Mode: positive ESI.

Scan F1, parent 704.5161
+++ [above 33% of base peak]: 57.0700 [C4H9+]; 89.0596 [C4H9O2+]; 133.0858 [C6H13O3+]
++ [8-33%]: 71.0855 [C5H11+]; 85.1011 [C6H13+]; 87.0441 [C4H7O2+]; 87.0807 [C5H11O+]; 177.1122 [C8H17O4+]; 383.1701
+ [below 8%]: 73.0645 [C4H9O+]; 229.0971; 265.2155
Interpretation: [M+NH4]+ of C34H70O13; a weak lead is CCCCCCCCCCOCCOCCOCCOCCOCCOCCOCCOCCOCCOCCOCCOCCO or something close to it. Likely class: Organooxygen compounds. Estimated probability 0.57.
Candidates for C34H70O13 [M+NH4]+, with the chance of each: CCCCCCCCCCOCCOCCOCCOCCOCCOCCOCCOCCOCCOCCOCCOCCO: 57%; other: 43%

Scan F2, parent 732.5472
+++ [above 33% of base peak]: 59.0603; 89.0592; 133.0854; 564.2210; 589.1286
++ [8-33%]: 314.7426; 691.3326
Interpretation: Ion formula probably C36H78NO13+. Much of the strong signal is not assigned to this ion.

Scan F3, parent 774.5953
+++ [above 33% of base peak]: 57.0702 [C4H9+]; 71.0856 [C5H11+]; 89.0598 [C4H9O2+]; 133.0861 [C6H13O3+]
++ [8-33%]: 85.1014 [C6H13+]; 87.0449 [C4H7O2+]; 117.0919 [C6H13O2+]; 774.5939 [C39H84NO13+ (precursor)]
+ [below 8%]: 59.0489 [C3H7O+]; 69.0704; 73.0647 [C4H9O+]; 111.1169; 177.1122; 622.8352
Interpretation: C39H84NO13+; most likely C39H80O13 as [M+NH4]+. No structure assigned. Estimated probability 0.79.
Candidates for C39H80O13 [M+NH4]+, with the chance of each: CCCCCCCCCCCCCCCOCCOCCOCCOCCOCCOCCOCCOCCOCCOCCOCCOCCO: 8%; CCCCCCCCCCCCCOCC(C)OCC(C)OCCOCCOCCOCCOCCOCCOCCOCCOCCOCCO (in silico): 3%; CCCCCCCCCCCCOCC(C)OCC(C)OCC(C)OCCOCCOCCOCCOCCOCCOCCOCCOCCO (in silico): 3%; other: 86%

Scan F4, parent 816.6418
+++ [above 33% of base peak]: 59.0602; 71.0855 [C5H11+]; 89.0598 [C4H9O2+]
++ [8-33%]: 57.0699 [C4H9+]; 83.0865; 85.1011 [C6H13+]; 87.0438 [C4H7O2+]; 91.0540 [C7H7+]; 119.0854 [C9H11+]; 133.0865 [C6H13O3+]; 135.1162 [C10H15+]; 327.1354
+ [below 8%]: 123.0804 [C8H11O+]; 799.6611
Interpretation: C42H90NO13+; most likely C42H86O13 as [M+NH4]+. No structure assigned. Estimated probability 0.75.
Candidates for C42H86O13 [M+NH4]+, with the chance of each: CCCCCCCCCCCCCCCCCCOCCOCCOCCOCCOCCOCCOCCOCCOCCOCCOCCOCCO: 38%; other: 62%

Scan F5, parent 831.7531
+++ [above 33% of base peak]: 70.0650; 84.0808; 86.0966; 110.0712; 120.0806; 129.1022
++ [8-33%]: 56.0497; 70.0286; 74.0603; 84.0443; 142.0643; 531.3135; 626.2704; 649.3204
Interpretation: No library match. No formula scored well. Small ions: 129.1022 C6H13N2O+, 120.0806 C8H10N+, 110.0712 C5H8N3+, 86.0966 C5H12N+, 84.0808 C5H10N+, 84.0443 C4H6NO+, 74.0603 C3H8NO+, 70.0650 C4H8N+, 70.0286 C3H4NO+, 56.0497 C3H6N+. Often a marker: 120.0806 (phenylalanine immonium), 110.0712 (histidine immonium), 86.0966 (leucine or isoleucine immonium); isomers are possible.

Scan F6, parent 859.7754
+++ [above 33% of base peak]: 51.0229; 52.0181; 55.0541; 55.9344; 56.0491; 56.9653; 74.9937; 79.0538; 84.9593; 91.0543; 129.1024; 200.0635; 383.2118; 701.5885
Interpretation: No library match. No formula scored well. Small ions: 129.1024 C6H13N2O+, 91.0543 C7H7+, 79.0538 C6H7+, 56.0491 C3H6N+, 55.0541 C4H7+, 52.0181 C3H2N+, 51.0229 C4H3+. Often a marker: 91.0543 (benzyl or tropylium); isomers are possible.

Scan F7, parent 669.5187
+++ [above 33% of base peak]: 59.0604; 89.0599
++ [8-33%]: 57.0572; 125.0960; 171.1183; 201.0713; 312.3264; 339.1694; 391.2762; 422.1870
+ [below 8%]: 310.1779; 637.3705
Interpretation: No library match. No formula scored well. Small ions: 125.0960 C8H13O+, 89.0599 C4H9O2+, 59.0604 C2H7N2+. Often a marker: 89.0599 (polyethylene glycol unit); isomers are possible.

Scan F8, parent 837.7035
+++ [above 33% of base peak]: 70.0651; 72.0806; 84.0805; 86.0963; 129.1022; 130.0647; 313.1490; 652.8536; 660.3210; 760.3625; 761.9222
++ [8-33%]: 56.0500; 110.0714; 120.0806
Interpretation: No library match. No formula scored well. Small ions: 130.0647 C9H8N+, 129.1022 C6H13N2O+, 120.0806 C8H10N+, 110.0714 C5H8N3+, 86.0963 C5H12N+, 84.0805 C5H10N+, 72.0806 C4H10N+, 70.0651 C4H8N+, 56.0500 C3H6N+. Often a marker: 130.0647 (indole methylene), 120.0806 (phenylalanine immonium), 110.0714 (histidine immonium); isomers are possible.
